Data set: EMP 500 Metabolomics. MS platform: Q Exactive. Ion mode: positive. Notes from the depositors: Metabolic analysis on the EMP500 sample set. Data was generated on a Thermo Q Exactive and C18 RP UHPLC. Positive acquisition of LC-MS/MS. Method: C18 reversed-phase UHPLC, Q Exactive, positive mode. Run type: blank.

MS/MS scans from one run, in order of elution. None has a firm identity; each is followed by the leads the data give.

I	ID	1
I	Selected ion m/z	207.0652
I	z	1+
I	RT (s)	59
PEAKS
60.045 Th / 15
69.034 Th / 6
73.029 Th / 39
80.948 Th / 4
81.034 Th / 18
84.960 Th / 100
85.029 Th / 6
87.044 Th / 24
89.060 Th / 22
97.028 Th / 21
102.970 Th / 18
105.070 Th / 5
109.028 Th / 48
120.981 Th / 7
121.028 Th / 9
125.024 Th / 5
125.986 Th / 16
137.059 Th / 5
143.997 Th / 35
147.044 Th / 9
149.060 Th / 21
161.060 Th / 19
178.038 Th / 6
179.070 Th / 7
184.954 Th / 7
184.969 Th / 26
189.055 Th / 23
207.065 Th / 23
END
Ion formula C11H11O4+; adduct and structure open. This scan alone may not settle the call.

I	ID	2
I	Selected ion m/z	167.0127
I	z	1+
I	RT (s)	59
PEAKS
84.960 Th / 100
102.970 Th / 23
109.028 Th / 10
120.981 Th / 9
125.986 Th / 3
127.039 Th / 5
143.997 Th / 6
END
Likely calcium adduct ion: CaC5H7N2O2+.

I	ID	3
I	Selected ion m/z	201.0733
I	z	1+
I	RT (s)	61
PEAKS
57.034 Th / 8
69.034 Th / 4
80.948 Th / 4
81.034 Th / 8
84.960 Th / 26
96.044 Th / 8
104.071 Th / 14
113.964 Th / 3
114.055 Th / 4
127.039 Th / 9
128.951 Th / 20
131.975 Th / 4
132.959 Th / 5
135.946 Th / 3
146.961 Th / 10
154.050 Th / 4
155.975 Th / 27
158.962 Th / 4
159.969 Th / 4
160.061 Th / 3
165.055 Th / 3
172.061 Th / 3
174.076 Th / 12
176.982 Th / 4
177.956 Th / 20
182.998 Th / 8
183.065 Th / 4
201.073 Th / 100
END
Likely inorganic or metal-containing ion. This scan alone may not settle the call.

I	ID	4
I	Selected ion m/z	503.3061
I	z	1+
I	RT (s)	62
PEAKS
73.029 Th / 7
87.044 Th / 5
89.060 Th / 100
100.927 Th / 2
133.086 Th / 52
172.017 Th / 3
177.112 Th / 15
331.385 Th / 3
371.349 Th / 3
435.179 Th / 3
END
Tentatively undecaethylene glycol, OCCOCCOCCOCCOCCOCCOCCOCCOCCOCCOCCO (C22H46O12, [M+H]+). Class: Organooxygen compounds.
Peak formulas, by exact mass: 177.112 C8H17O4+ | 89.060 C4H9O2+ | 87.044 C4H7O2+ | 73.029 C3H5O2+
Chance of each structure for C22H46O12 [M+H]+: undecaethylene glycol, OCCOCCOCCOCCOCCOCCOCCOCCOCCOCCOCCO: 0.67 | not listed: 0.33

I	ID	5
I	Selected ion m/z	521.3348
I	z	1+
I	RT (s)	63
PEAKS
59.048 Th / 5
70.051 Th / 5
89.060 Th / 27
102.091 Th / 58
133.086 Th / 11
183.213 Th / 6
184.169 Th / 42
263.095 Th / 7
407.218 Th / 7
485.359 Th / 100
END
Mass differences fit HCl to 485.359. Low-mass fragments fit 89.060 C4H9O2+. Often a marker: 89.060 (polyethylene glycol unit); isomers are possible.

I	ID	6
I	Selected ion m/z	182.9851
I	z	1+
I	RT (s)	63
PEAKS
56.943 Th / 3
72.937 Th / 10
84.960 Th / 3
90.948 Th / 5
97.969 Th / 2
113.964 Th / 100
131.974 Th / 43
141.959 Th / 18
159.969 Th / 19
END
Likely inorganic or metal-containing ion.

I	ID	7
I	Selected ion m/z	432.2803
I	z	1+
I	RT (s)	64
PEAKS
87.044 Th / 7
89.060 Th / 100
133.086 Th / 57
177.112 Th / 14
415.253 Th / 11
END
Likely Nonaethylene glycol, OCCOCCOCCOCCOCCOCCOCCOCCOCCO (C18H38O10, [M+NH4]+). Class: Organooxygen compounds.
Peak formulas, by exact mass: 415.253 C18H39O10+ (loss of NH3) | 177.112 C8H17O4+ from *CCOCCOCCOCCO | 89.060 C4H9O2+ from *CCOCCO | 87.044 C4H7O2+
Chance of each structure for C18H38O10 [M+NH4]+: Nonaethylene glycol, OCCOCCOCCOCCOCCOCCOCCOCCOCCO: 0.88 | not listed: 0.12

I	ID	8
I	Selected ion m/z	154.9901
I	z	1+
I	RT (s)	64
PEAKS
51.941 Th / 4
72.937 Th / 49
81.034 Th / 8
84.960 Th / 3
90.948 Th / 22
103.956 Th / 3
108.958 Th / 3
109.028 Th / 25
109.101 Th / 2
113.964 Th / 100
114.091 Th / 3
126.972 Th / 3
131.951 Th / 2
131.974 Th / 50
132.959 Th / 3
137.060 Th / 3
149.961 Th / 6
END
Likely inorganic or metal-containing ion.

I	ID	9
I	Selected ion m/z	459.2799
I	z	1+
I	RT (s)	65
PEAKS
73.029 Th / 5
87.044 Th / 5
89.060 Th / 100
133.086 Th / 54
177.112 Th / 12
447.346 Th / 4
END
Tentatively decaethylene glycol, OCCOCCOCCOCCOCCOCCOCCOCCOCCOCCO (C20H42O11, [M+H]+). Class: Organooxygen compounds.
Peak formulas, by exact mass: 177.112 C8H17O4+ | 89.060 C4H9O2+ | 87.044 C4H7O2+ | 73.029 C3H5O2+
Chance of each structure for C20H42O11 [M+H]+: decaethylene glycol, OCCOCCOCCOCCOCCOCCOCCOCCOCCOCCO: 0.67 | not listed: 0.33

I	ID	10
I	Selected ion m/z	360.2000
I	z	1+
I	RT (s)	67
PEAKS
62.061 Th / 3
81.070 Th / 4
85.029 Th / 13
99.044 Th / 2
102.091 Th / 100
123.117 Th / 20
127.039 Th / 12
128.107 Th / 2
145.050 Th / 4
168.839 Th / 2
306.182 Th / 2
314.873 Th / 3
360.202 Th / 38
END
C17H30NO7+; most likely C17H29NO7 as [M+H]+. No structure assigned. This scan alone may not settle the call.
Peak formulas, by exact mass: 360.202 C17H30NO7+ (precursor) | 145.050 C6H9O4+ | 127.039 C6H7O3+ | 123.117 C9H15+ | 102.091 C5H12NO+ | 85.029 C4H5O2+
Chance of each structure for C17H29NO7 [M+H]+: CC1(C)CC(OC(=O)CC(CC(=O)O)C(=O)O)CC(C)(C)N1CCO (in silico): 0.10 | not listed: 0.90

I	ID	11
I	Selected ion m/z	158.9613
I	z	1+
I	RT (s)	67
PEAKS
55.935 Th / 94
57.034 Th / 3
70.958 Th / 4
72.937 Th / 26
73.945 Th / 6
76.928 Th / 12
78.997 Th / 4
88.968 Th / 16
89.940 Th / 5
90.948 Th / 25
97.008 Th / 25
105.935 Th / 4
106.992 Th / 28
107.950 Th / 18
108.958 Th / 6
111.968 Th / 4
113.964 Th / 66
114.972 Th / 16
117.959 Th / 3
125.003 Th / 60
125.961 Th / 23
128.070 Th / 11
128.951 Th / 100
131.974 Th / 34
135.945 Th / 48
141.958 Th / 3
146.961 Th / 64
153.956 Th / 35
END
Likely inorganic or metal-containing ion.

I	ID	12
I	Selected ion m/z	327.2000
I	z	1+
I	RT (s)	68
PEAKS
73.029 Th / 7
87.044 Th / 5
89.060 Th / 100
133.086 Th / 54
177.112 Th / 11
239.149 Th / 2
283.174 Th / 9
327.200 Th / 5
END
Likely heptaethylene glycol, OCCOCCOCCOCCOCCOCCOCCO (C14H30O8, [M+H]+). Class: Organooxygen compounds.
Peak formulas, by exact mass: 327.200 C14H31O8+ (precursor) | 283.174 C12H27O7+ (loss of C2H4O) | 177.112 C8H17O4+ from *CCOCCOCCOCCO | 89.060 C4H9O2+ from *CCOCCO | 87.044 C4H7O2+ | 73.029 C3H5O2+
Chance of each structure for C14H30O8 [M+H]+: heptaethylene glycol, OCCOCCOCCOCCOCCOCCOCCO: 0.74 | not listed: 0.26

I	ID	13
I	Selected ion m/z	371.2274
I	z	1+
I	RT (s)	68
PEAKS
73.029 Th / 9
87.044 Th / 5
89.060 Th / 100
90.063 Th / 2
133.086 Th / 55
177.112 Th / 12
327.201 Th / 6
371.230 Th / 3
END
Likely Octaethylene glycol, OCCOCCOCCOCCOCCOCCOCCOCCO (C16H34O9, [M+H]+). Class: Organooxygen compounds.
Peak formulas, by exact mass: 371.230 C16H35O9+ (precursor) | 327.201 C14H31O8+ (loss of C2H4O) | 177.112 C8H17O4+ from *CCOCCOCCOCCO | 89.060 C4H9O2+ from *CCOCCO | 87.044 C4H7O2+ | 73.029 C3H5O2+
Chance of each structure for C16H34O9 [M+H]+: Octaethylene glycol, OCCOCCOCCOCCOCCOCCOCCOCCO: 0.73 | not listed: 0.27

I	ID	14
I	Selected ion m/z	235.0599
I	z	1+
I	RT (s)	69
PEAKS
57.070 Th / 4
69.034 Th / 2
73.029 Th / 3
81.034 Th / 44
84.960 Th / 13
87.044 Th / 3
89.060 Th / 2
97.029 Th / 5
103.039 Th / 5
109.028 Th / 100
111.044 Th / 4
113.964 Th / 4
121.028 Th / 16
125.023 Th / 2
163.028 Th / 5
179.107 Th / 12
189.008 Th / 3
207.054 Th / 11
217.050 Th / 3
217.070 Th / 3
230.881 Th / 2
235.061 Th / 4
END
[M+H]+ of C12H10O5; a weak lead is Cirsiumaldehyde, O=Cc1ccc(COCc2ccc(C=O)o2)o1 or something close to it.
Peak formulas, by exact mass: 235.061 C12H11O5+ (precursor) | 121.028 C7H5O2+ (loss of C5H6O3) | 109.028 C6H5O2+ (loss of C6H6O3) | 103.039 C4H7O3+ (loss of C8H4O2) | 97.029 C5H5O2+ (loss of C7H6O3) | 81.034 C5H5O+ (loss of C7H6O4)
Chance of each structure for C12H10O5 [M+H]+: Cirsiumaldehyde, O=Cc1ccc(COCc2ccc(C=O)o2)o1: 0.29 | not listed: 0.71

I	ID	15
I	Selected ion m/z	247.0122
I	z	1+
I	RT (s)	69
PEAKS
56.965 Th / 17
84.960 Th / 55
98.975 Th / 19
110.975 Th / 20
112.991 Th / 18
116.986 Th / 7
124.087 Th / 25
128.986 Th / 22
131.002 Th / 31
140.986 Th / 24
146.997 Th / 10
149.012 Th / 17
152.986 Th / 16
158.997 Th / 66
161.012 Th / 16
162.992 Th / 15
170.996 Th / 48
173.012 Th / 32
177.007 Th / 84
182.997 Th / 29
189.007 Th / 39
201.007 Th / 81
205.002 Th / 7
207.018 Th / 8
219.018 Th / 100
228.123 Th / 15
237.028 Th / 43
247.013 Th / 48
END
Likely metal adduct ion.

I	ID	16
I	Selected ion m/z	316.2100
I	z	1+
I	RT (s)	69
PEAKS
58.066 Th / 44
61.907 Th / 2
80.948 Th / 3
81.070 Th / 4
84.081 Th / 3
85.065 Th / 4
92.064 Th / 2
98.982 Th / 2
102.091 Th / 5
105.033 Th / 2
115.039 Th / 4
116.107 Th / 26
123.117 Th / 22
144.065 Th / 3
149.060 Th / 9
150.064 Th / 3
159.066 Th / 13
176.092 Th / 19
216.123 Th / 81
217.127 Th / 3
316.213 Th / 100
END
Tentatively COC(=O)CCC(=O)OCCN1C(C)(C)CC(O)CC1(C)C (C16H29NO5, [M+H]+).
Peak formulas, by exact mass: 316.213 C16H30NO5+ (precursor) | 216.123 C10H18NO4+ (loss of C6H12O) | 176.092 C7H14NO4+ (loss of C9H16O) | 159.066 C7H11O4+ (loss of C9H19NO) | 149.060 C9H9O2+ (loss of C7H21NO3) | 123.117 C9H15+ (loss of C7H15NO5) | 116.107 C6H14NO+ | 115.039 C5H7O3+ | 102.091 C5H12NO+ | 85.065 C5H9O+ | 81.070 C6H9+ | 58.066 C3H8N+
Chance of each structure for C16H29NO5 [M+H]+: COC(=O)CCC(=O)OCCN1C(C)(C)CC(O)CC1(C)C: 0.63 | C=C(CC(=O)OC)OOCCN1C(C)(C)CC(O)CC1(C)C: 0.07 | COC(=O)CCC(=O)OCCN1C(C)(C)CCC(O)C1(C)C: 0.03 | not listed: 0.27

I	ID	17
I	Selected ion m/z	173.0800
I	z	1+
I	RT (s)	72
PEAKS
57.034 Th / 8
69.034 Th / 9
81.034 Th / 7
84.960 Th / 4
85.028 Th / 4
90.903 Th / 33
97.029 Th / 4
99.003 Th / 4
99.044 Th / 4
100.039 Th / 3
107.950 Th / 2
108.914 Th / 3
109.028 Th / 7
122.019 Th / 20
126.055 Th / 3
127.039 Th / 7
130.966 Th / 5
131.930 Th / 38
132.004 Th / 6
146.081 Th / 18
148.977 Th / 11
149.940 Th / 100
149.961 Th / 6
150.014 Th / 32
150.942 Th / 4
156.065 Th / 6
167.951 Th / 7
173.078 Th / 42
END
Best ion formula, uncertain: C8H13O4+. This scan alone may not settle the call. Much of the strong signal is not assigned to this ion.

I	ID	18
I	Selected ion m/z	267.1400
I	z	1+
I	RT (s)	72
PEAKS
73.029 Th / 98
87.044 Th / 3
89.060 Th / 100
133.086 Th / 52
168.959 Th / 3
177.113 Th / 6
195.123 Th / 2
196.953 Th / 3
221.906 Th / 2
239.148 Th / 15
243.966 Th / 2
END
Low-mass fragments fit 89.060 C4H9O2+, 73.029 C3H5O2+. Often a marker: 89.060 (polyethylene glycol unit); isomers are possible.

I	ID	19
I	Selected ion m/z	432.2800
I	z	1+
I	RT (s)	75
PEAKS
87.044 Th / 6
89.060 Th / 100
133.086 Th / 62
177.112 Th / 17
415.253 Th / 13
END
Likely Nonaethylene glycol, OCCOCCOCCOCCOCCOCCOCCOCCOCCO (C18H38O10, [M+NH4]+). Class: Organooxygen compounds.
Peak formulas, by exact mass: 415.253 C18H39O10+ (loss of NH3) | 177.112 C8H17O4+ from *CCOCCOCCOCCO | 89.060 C4H9O2+ from *CCOCCO | 87.044 C4H7O2+
Chance of each structure for C18H38O10 [M+NH4]+: Nonaethylene glycol, OCCOCCOCCOCCOCCOCCOCCOCCOCCO: 0.88 | not listed: 0.12
